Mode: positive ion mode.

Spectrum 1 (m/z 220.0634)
84.0451:693[C4H6NO+] 85.0290:250[C4H5O2+] 88.0397:440[C3H6NO2+] 130.0513:999 130.0625:938 131.0675:94 132.0442:647[C8H6NO+] 137.0140:192 157.0762:383 158.0599:539
Annotation: Ion C8H14NO4S+, likely [M+H]+ of C8H13NO4S; structure open. Class: Carboxylic acids and derivatives. A better scan would help confirm this. (p = 0.91). It comes off at 0.4 min.

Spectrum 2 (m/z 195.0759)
65.0407:33 92.0499:308[C6H6N+ (piece *c1ccc(N)cc1)] 93.0521:25 107.0491:21 111.0440:51[C6H7O2+] 112.0401:16 120.0443:999[C7H6NO+ (piece *C(=O)c1ccc(N)cc1)] 121.0289:626[C7H5O2+] 122.0327:52 135.0438:15
Annotation: Likely 4-Aminohippuric acid, Nc1ccc(C(=O)NCC(=O)O)cc1 (C9H10N2O3, [M+H]+). Class: Benzene and substituted derivatives. (p = 0.81). It comes off at 0.7 min.
Ranked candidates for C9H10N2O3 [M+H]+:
81% 4-Aminohippuric acid, Nc1ccc(C(=O)NCC(=O)O)cc1
19% none of these

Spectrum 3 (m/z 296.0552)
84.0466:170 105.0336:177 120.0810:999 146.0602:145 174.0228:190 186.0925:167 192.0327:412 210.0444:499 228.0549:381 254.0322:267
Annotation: Reads as calcium adduct ion (CaC10H14N3O5+). (p = 0.51). It comes off at 1.5 min.

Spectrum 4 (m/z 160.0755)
91.0546:87[C7H7+] 95.0498:151[C6H7O+] 103.0543:504[C8H7+] 105.0440:145 117.0577:153[C8H7N+•] 128.0520:100 130.0650:999[C9H8N+] 132.0798:89[C9H10N+] 143.0737:105[C10H9N+•] 148.0739:101
Annotation: Composition C10H10NO+; not identified further. Class: Indoles and derivatives. A better scan would help confirm this. (p = 0.98). It comes off at 2.0 min.

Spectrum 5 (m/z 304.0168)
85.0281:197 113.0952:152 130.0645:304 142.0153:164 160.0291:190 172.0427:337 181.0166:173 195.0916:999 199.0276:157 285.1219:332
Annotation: Fragments with one fitting formula: 85.0281 C4H5O2+. It comes off at 2.3 min.

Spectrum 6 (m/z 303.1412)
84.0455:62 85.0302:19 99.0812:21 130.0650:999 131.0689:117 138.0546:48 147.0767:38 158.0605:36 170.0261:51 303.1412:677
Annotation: Fragments with one fitting formula: 130.0650 C9H8N+. It comes off at 2.6 min.

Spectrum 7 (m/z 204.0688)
73.0114:130[C3H5S+] 84.0451:118[C4H6NO+] 84.9605:351 98.9860:203 99.0270:462[C5H7S+] 105.0690:136[C8H9+] 116.0528:255[C5H10NS+] 145.0322:999[C6H9O2S+] 162.0590:173[C6H12NO2S+] 163.0034:138
Annotation: Ion C8H14NO3S+, likely [M+H]+ of C8H13NO3S; structure open. Class: Carboxylic acids and derivatives. (p = 0.80). It comes off at 2.7 min.
Ranked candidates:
22% N-acetyl-S-allylcysteine, C=CCSCC(NC(C)=O)C(=O)O as [M+H]+
4% N-Acetyl-S- (3-hydroxypropyl)-cysteine, CC(=O)NC(CSCCCO)C(=O)O as [M+H-H2O]+
4% 2-acetamido-3-prop-1-enylsulfanylpropanoic acid, CC=CSCC(NC(C)=O)C(=O)O as [M+H]+
70% none of these

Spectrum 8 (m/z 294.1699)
85.0294:999[C4H5O2+] 102.0904:59[C5H12NO+] 105.0702:625[C8H9+] 135.0448:81[C8H7O2+] 144.1018:97[C7H14NO2+] 145.0477:51 202.1058:67 235.0929:101 258.9617:94 294.1719:144[precursor]
Annotation: Tentative composition C16H24NO4+. A better scan would help confirm this. (p = 0.90). It comes off at 3.1 min.

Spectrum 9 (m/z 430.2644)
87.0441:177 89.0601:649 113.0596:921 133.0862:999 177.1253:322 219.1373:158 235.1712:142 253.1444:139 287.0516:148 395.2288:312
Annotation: Fragments with one fitting formula: 133.0862 C6H13O3+, 113.0596 C6H9O2+, 89.0601 C4H9O2+, 87.0441 C4H7O2+. It comes off at 3.1 min.

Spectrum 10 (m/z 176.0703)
91.0523:76 103.0540:230[C8H7+] 105.0437:73 105.0708:91[C8H9+] 115.0544:46[C9H7+] 121.1019:66 130.0652:999[C9H8N+ indolylmethyl (quinolinium)] 131.0698:138 133.0634:54 156.9700:51
Annotation: Likely Indole-3-acetic acid, O=C(O)Cc1c[nH]c2ccccc12 (C10H9NO2, [M+H]+). Class: Indoles and derivatives. A better scan would help confirm this. (p = 0.71). It comes off at 3.4 min.
Ranked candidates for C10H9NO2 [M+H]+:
71% Indole-3-acetic acid, O=C(O)Cc1c[nH]c2ccccc12
29% none of these

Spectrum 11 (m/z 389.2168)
95.0863:82[C7H11+] 107.0854:158[C8H11+] 109.1010:85[C8H13+] 121.1003:479[C9H13+] 135.1166:212[C10H15+] 137.1319:195[C10H17+] 177.1634:999[C13H21+] 178.1666:112 195.1736:139[C13H23O+] 211.1305:71
Annotation: Ion C19H33O8+, likely [M+H]+ of C19H32O8; structure open. (p = 0.83). It comes off at 3.4 min.

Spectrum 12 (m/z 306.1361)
93.0701:255[C7H9+] 97.0288:231[C5H5O2+] 121.1006:597[C9H13+] 131.0852:471[C10H11+] 145.1009:518[C11H13+] 149.0952:999[C10H13O+] 163.1122:488[C11H15O+] 167.1068:833[C10H15O2+] 185.1162:403[C10H17O3+] 191.1060:554[C12H15O2+]
Annotation: Ion C13H24NO5S+, likely [M+H]+ of C13H23NO5S; structure open. Class: Carboxylic acids and derivatives. (p = 0.83). It comes off at 3.5 min.

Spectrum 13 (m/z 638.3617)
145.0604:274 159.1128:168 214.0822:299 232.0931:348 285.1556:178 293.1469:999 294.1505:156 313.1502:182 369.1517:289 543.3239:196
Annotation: Fragments with one fitting formula: 159.1128 C7H15N2O2+, 145.0604 C5H9N2O3+. It comes off at 3.5 min.

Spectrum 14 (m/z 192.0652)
89.0395:226[C7H5+] 91.0549:104[C7H7+] 104.0500:226[C7H6N+] 105.0561:124 116.0485:306[C8H6N+] 117.0569:999[C8H7N+•] 132.0439:325[C8H6NO+] 133.0532:162 143.0358:139[C9H5NO+•] 144.0444:152[C9H6NO+]
Annotation: Tentative composition C10H10NO3+. This spectrum alone may not be enough to confirm it. (p = 0.67). It comes off at 3.6 min.
Ranked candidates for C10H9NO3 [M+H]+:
39% 1-Methoxyindole-3-carboxylic acid, COn1cc(C(=O)O)c2ccccc21
61% none of these

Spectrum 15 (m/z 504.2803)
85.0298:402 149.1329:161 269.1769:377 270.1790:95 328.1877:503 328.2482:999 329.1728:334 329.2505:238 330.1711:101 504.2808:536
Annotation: Losses from the precursor: C6H8O6 to 328.2482. Fragments with one fitting formula: 149.1329 C11H17+. It comes off at 4.5 min.

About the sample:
Organism or sample type: Homo sapiens
MS platform: impact
Study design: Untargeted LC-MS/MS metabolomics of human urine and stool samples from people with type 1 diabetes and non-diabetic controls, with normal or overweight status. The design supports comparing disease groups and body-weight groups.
Clinical group: non-type 1 diabetes
Method: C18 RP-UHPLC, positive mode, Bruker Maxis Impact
Material: Urine
Title: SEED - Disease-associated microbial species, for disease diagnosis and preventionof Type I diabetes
